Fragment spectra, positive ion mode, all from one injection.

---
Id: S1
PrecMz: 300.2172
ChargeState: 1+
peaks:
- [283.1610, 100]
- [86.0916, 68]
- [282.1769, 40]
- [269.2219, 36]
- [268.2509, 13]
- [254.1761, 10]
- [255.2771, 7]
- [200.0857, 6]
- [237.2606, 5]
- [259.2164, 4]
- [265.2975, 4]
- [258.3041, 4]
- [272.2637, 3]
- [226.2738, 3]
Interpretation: Ion formula probably C16H30NO4+. This scan alone may not settle the call. Much of the strong signal is not assigned to this ion. RT = 202 s

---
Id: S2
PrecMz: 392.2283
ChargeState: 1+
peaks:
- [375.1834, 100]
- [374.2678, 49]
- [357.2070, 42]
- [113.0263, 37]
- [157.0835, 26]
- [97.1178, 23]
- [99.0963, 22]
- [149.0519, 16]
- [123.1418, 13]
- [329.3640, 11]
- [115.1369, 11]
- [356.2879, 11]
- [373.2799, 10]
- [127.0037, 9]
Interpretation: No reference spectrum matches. No confident formula. RT = 196 s

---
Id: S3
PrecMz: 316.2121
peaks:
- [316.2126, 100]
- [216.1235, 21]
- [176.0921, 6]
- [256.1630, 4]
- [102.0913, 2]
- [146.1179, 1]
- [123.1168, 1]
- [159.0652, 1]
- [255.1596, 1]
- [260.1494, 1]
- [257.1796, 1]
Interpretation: Ion C16H30NO5+, likely [M+H]+ of C16H29NO5; structure open. RT = 187 s.
Candidates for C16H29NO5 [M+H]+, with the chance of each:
COC(=O)CCC(=O)OCCN1C(C)(C)CC(O)CC1(C)C: 0.37
C=C(CC(=O)OC)OOCCN1C(C)(C)CC(O)CC1(C)C: 0.17
something else: 0.46
Peak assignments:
m/z 102.0913 C5H12NO+
m/z 123.1168 C9H15+ (loss of C7H15NO5)
m/z 146.1179 C7H16NO2+ (loss of C9H14O3)
m/z 159.0652 C7H11O4+ (loss of C9H19NO)
m/z 176.0921 C7H14NO4+ (loss of C9H16O)
m/z 216.1235 C10H18NO4+ (loss of C6H12O)
m/z 316.2126 C16H30NO5+ precursor

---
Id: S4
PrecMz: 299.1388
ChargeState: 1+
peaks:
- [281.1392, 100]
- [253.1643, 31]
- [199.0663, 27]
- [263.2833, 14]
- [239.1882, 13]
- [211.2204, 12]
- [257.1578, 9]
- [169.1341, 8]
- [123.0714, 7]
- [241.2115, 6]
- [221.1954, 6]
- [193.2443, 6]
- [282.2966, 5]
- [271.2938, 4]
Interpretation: Ion formula probably C17H19N2O3+. This scan alone may not settle the call. Much of the strong signal is not assigned to this ion. RT = 213 s

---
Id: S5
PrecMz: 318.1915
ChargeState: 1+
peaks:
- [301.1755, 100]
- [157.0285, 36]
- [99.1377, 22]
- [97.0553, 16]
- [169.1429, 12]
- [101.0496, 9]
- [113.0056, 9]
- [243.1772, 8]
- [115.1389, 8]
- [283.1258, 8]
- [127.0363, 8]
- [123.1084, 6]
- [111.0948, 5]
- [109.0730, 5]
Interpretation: Composition C15H28NO6+; not identified further. This scan alone may not settle the call. Much of the strong signal is not assigned to this ion. RT = 194 s

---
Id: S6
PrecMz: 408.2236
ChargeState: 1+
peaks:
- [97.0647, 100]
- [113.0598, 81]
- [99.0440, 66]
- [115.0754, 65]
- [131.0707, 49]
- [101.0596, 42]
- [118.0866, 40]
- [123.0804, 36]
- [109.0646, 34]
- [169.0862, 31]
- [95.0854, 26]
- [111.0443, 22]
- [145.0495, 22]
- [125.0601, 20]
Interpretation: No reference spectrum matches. Ranked ion formulas (unconfirmed): C18H34NO9+ 0.80; C19H38NO4S2+ 0.15. If C18H34NO9+: assigned ions: 169.0862 C9H13O3+, 145.0495 C6H9O4+, 131.0707 C6H11O3+, 125.0601 C7H9O2+, 123.0804 C8H11O+, 115.0754 C6H11O2+, 113.0598 C6H9O2+, 111.0443 C6H7O2+, 109.0646 C7H9O+, 101.0596 C5H9O2+, 99.0440 C5H7O2+, 97.0647 C6H9O+, 95.0854 C7H11+. RT = 181 s

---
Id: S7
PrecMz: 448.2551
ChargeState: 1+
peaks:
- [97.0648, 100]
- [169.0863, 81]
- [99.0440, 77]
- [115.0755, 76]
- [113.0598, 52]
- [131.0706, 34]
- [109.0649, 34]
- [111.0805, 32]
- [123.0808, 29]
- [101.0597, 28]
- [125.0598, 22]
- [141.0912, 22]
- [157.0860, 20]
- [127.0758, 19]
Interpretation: Ion formula probably C21H38NO9+. RT = 198 s.
Peak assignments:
m/z 97.0648 C6H9O+
m/z 99.0440 C5H7O2+
m/z 101.0597 C5H9O2+
m/z 109.0649 C7H9O+
m/z 111.0805 C7H11O+
m/z 113.0598 C6H9O2+
m/z 115.0755 C6H11O2+
m/z 123.0808 C8H11O+
m/z 125.0598 C7H9O2+
m/z 127.0758 C7H11O2+
m/z 131.0706 C6H11O3+
m/z 141.0912 C8H13O2+
m/z 157.0860 C8H13O3+
m/z 169.0863 C9H13O3+

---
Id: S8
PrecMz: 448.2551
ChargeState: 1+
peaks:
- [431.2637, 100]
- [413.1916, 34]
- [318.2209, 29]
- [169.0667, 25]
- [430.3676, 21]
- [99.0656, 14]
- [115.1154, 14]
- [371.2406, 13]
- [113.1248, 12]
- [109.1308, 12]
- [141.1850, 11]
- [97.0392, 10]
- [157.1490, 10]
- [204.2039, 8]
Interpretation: Ion formula probably C21H38NO9+. This scan alone may not settle the call. Much of the strong signal is not assigned to this ion. RT = 199 s

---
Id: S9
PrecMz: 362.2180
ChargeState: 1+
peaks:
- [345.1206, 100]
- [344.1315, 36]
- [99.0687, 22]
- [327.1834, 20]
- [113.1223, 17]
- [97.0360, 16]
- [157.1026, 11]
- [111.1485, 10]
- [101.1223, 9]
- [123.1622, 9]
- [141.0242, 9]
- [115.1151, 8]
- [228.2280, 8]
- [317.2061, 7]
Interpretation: Composition C17H32NO7+; not identified further. This scan alone may not settle the call. Much of the strong signal is not assigned to this ion. RT = 184 s

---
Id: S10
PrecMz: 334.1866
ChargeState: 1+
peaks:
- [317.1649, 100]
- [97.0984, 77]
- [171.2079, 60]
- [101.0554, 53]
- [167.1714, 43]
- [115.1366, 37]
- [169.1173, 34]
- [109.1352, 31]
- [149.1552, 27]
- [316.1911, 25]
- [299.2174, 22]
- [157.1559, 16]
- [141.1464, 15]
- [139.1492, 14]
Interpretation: Composition C15H28NO7+; not identified further. This scan alone may not settle the call. Much of the strong signal is not assigned to this ion. RT = 180 s

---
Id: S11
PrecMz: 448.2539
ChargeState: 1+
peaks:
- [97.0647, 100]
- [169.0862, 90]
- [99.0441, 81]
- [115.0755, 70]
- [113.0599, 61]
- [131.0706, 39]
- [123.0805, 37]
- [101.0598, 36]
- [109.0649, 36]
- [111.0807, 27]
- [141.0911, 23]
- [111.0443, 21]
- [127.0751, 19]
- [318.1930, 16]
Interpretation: Ion formula probably C21H38NO9+. This scan alone may not settle the call. RT = 209 s.
Peak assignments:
m/z 97.0647 C6H9O+
m/z 99.0441 C5H7O2+
m/z 101.0598 C5H9O2+
m/z 109.0649 C7H9O+
m/z 111.0443 C6H7O2+
m/z 111.0807 C7H11O+
m/z 113.0599 C6H9O2+
m/z 115.0755 C6H11O2+
m/z 123.0805 C8H11O+
m/z 127.0751 C7H11O2+
m/z 131.0706 C6H11O3+
m/z 141.0911 C8H13O2+
m/z 169.0862 C9H13O3+
m/z 318.1930 C15H28NO6+ (loss of C6H10O3)

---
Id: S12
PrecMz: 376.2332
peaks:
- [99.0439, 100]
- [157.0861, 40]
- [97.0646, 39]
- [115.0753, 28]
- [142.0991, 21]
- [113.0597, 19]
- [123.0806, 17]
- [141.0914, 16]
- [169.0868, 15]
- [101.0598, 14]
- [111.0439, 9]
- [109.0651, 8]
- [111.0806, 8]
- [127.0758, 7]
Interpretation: Ion formula probably C18H34NO7+. This scan alone may not settle the call. RT = 208 s.
Peak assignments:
m/z 97.0646 C6H9O+
m/z 99.0439 C5H7O2+
m/z 101.0598 C5H9O2+
m/z 109.0651 C7H9O+
m/z 111.0439 C6H7O2+
m/z 111.0806 C7H11O+
m/z 113.0597 C6H9O2+
m/z 115.0753 C6H11O2+
m/z 123.0806 C8H11O+
m/z 127.0758 C7H11O2+
m/z 141.0914 C8H13O2+
m/z 157.0861 C8H13O3+
m/z 169.0868 C9H13O3+

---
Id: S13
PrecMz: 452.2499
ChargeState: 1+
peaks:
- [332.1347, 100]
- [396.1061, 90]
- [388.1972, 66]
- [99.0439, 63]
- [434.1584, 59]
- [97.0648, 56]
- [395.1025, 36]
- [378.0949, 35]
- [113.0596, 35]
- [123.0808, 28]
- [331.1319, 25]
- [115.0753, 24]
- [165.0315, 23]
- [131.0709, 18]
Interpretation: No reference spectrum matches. No confident formula. Small ions: 131.0709 C6H11O3+, 123.0808 C8H11O+, 97.0648 C6H9O+. RT = 212 s

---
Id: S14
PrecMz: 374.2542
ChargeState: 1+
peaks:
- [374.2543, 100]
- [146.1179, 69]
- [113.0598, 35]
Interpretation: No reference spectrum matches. Ranked ion formulas (unconfirmed): C19H36NO6+ 0.90. If C19H36NO6+: fragment formulas: 146.1179 C7H16NO2+, 113.0598 C6H9O2+. RT = 195 s

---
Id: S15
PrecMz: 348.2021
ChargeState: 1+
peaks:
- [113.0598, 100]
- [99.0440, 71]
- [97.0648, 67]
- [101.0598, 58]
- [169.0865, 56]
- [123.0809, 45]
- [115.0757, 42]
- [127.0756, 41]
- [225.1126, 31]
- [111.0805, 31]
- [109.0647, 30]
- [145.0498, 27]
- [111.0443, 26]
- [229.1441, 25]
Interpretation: Ion C16H30NO7+, likely [M+NH4]+ of C16H26O7; structure open. RT = 177 s.
Peak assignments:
m/z 97.0648 C6H9O+
m/z 99.0440 C5H7O2+
m/z 101.0598 C5H9O2+
m/z 109.0647 C7H9O+
m/z 111.0443 C6H7O2+
m/z 111.0805 C7H11O+
m/z 113.0598 C6H9O2+
m/z 115.0757 C6H11O2+
m/z 123.0809 C8H11O+
m/z 127.0756 C7H11O2+
m/z 145.0498 C6H9O4+
m/z 169.0865 C9H13O3+ (loss of C7H17NO4)
m/z 229.1441 C12H21O4+ (loss of C4H9NO3)

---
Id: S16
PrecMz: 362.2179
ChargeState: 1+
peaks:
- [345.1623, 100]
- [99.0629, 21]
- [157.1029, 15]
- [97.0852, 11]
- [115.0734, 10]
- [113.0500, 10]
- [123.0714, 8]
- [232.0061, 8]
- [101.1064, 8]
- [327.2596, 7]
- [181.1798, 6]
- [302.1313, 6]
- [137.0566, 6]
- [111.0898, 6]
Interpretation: Composition C17H32NO7+; not identified further. This scan alone may not settle the call. Much of the strong signal is not assigned to this ion. RT = 204 s

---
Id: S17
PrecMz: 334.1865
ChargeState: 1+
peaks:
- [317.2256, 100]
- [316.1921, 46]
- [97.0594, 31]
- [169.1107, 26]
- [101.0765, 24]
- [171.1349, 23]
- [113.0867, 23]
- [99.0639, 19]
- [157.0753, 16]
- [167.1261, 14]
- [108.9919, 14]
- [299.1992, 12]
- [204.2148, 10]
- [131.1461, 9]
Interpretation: Composition C15H28NO7+; not identified further. This scan alone may not settle the call. Much of the strong signal is not assigned to this ion. RT = 212 s

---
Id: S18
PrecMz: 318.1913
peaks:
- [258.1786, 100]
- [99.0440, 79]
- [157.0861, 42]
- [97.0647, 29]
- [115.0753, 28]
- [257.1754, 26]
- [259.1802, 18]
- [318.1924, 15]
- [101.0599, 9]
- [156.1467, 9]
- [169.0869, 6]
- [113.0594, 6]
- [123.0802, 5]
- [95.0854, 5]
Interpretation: Ion C15H28NO6+, likely [M+NH4]+ of C15H24O6; structure open. RT = 205 s.
Peak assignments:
m/z 95.0854 C7H11+
m/z 97.0647 C6H9O+
m/z 99.0440 C5H7O2+
m/z 101.0599 C5H9O2+
m/z 113.0594 C6H9O2+
m/z 115.0753 C6H11O2+
m/z 123.0802 C8H11O+ (loss of C7H17NO5)
m/z 157.0861 C8H13O3+ (loss of C7H15NO3)
m/z 169.0869 C9H13O3+ (loss of C6H15NO3)
m/z 257.1754 C14H25O4+ (loss of CH3NO2)
m/z 318.1924 C15H28NO6+ precursor

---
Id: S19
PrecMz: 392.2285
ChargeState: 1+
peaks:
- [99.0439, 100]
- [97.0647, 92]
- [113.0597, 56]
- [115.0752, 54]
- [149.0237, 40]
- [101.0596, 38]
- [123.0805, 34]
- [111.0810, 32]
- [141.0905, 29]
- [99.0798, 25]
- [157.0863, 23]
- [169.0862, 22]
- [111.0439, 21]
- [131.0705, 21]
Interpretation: Ion formula probably C18H34NO8+. RT = 184 s.
Peak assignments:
m/z 97.0647 C6H9O+
m/z 99.0439 C5H7O2+
m/z 99.0798 C6H11O+
m/z 101.0596 C5H9O2+
m/z 111.0439 C6H7O2+
m/z 111.0810 C7H11O+
m/z 113.0597 C6H9O2+
m/z 115.0752 C6H11O2+
m/z 123.0805 C8H11O+
m/z 131.0705 C6H11O3+
m/z 141.0905 C8H13O2+
m/z 149.0237 C8H5O3+
m/z 157.0863 C8H13O3+
m/z 169.0862 C9H13O3+

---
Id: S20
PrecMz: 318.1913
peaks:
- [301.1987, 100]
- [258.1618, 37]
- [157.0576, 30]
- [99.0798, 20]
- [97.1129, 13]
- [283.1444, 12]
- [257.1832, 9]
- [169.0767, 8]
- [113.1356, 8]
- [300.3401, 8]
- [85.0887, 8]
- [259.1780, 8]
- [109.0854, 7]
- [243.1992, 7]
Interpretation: Composition C15H28NO6+; not identified further. This scan alone may not settle the call. Much of the strong signal is not assigned to this ion. RT = 205 s

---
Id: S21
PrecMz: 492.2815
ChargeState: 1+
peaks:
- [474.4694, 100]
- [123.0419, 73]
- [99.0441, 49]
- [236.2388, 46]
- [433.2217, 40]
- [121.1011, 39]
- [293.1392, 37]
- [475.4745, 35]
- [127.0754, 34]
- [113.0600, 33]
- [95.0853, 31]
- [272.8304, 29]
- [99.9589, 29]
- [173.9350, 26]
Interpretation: Composition C23H42NO10+; not identified further. This scan alone may not settle the call. RT = 215 s

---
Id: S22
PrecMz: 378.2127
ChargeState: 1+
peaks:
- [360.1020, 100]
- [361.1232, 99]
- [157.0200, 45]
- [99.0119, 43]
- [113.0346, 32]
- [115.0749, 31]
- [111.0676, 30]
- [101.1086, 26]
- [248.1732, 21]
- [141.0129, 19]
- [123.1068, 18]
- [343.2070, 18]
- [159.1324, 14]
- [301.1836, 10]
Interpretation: Ion formula probably C17H32NO8+. This scan alone may not settle the call. Much of the strong signal is not assigned to this ion. RT = 201 s

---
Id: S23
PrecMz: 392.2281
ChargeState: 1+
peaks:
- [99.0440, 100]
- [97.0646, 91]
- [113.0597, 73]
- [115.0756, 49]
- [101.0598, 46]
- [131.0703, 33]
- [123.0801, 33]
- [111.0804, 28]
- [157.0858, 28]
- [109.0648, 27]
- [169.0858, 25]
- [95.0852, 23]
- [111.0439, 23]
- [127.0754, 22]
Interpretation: Ion formula probably C18H34NO8+. RT = 208 s.
Peak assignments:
m/z 95.0852 C7H11+
m/z 97.0646 C6H9O+
m/z 99.0440 C5H7O2+
m/z 101.0598 C5H9O2+
m/z 109.0648 C7H9O+
m/z 111.0439 C6H7O2+
m/z 111.0804 C7H11O+
m/z 113.0597 C6H9O2+
m/z 115.0756 C6H11O2+
m/z 123.0801 C8H11O+
m/z 127.0754 C7H11O2+
m/z 131.0703 C6H11O3+
m/z 157.0858 C8H13O3+
m/z 169.0858 C9H13O3+

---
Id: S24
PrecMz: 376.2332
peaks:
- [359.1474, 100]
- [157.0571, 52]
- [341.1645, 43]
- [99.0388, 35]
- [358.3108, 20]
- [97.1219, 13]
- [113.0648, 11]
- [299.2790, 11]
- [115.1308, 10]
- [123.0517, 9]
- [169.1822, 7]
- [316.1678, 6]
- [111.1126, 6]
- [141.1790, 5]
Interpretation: Composition C18H34NO7+; not identified further. This scan alone may not settle the call. Much of the strong signal is not assigned to this ion. RT = 208 s

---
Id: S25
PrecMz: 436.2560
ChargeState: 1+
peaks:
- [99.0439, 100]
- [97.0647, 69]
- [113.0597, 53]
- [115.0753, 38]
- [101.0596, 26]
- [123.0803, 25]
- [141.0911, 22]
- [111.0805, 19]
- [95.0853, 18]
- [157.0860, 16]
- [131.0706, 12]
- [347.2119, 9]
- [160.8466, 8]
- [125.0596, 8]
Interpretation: Ion formula probably C20H38NO9+. This scan alone may not settle the call. RT = 199 s.
Peak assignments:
m/z 95.0853 C7H11+
m/z 97.0647 C6H9O+
m/z 99.0439 C5H7O2+
m/z 101.0596 C5H9O2+
m/z 111.0805 C7H11O+
m/z 113.0597 C6H9O2+
m/z 115.0753 C6H11O2+
m/z 123.0803 C8H11O+
m/z 125.0596 C7H9O2+
m/z 131.0706 C6H11O3+
m/z 141.0911 C8H13O2+
m/z 157.0860 C8H13O3+

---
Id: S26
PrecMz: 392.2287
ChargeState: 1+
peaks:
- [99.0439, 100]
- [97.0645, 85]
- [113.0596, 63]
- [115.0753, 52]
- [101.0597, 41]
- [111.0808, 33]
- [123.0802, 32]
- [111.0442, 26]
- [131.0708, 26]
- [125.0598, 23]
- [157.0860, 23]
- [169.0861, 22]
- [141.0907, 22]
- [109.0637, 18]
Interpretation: Ion formula probably C18H34NO8+. RT = 174 s.
Peak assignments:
m/z 97.0645 C6H9O+
m/z 99.0439 C5H7O2+
m/z 101.0597 C5H9O2+
m/z 111.0442 C6H7O2+
m/z 111.0808 C7H11O+
m/z 113.0596 C6H9O2+
m/z 115.0753 C6H11O2+
m/z 123.0802 C8H11O+
m/z 125.0598 C7H9O2+
m/z 131.0708 C6H11O3+
m/z 141.0907 C8H13O2+
m/z 157.0860 C8H13O3+
m/z 169.0861 C9H13O3+

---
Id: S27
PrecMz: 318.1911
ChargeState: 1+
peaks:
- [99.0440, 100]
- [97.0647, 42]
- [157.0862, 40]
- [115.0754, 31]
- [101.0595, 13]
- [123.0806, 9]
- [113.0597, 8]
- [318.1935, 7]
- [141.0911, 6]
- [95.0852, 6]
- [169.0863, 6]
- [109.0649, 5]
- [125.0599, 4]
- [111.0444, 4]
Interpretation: Ion C15H28NO6+, likely [M+NH4]+ of C15H24O6; structure open. RT = 215 s.
Candidates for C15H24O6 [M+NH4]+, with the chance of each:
CC=COC1C(C2COC(C)(C)O2)OC2OC(C)(C)OC21: 0.11
something else: 0.89
Peak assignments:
m/z 95.0852 C7H11+
m/z 97.0647 C6H9O+
m/z 99.0440 C5H7O2+
m/z 101.0595 C5H9O2+
m/z 109.0649 C7H9O+
m/z 113.0597 C6H9O2+
m/z 115.0754 C6H11O2+
m/z 123.0806 C8H11O+ (loss of C7H17NO5)
m/z 125.0599 C7H9O2+ (loss of C8H19NO4)
m/z 141.0911 C8H13O2+ (loss of C7H15NO4)
m/z 157.0862 C8H13O3+ (loss of C7H15NO3)
m/z 169.0863 C9H13O3+ (loss of C6H15NO3)
m/z 318.1935 C15H28NO6+ precursor

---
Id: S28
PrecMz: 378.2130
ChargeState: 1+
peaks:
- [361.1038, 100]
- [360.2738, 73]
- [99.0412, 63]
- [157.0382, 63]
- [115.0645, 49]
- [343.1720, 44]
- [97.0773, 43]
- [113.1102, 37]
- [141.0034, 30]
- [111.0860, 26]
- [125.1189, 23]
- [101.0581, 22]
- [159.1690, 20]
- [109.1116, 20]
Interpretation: Ion formula probably C17H32NO8+. This scan alone may not settle the call. Much of the strong signal is not assigned to this ion. RT = 180 s

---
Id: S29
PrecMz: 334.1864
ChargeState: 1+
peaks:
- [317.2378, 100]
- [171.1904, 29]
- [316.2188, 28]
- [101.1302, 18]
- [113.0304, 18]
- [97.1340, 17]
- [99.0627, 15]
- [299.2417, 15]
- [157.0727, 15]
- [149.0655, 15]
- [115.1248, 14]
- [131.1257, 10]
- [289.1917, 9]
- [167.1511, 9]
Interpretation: Composition C15H28NO7+; not identified further. This scan alone may not settle the call. Much of the strong signal is not assigned to this ion. RT = 191 s

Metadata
Organism: Homo sapiens
Mass spectrometer: LTQ Velos ETD
Clinical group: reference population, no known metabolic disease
Material: blood plasma
Method: LC-MS/MS lipidomics positive mode
Dataset: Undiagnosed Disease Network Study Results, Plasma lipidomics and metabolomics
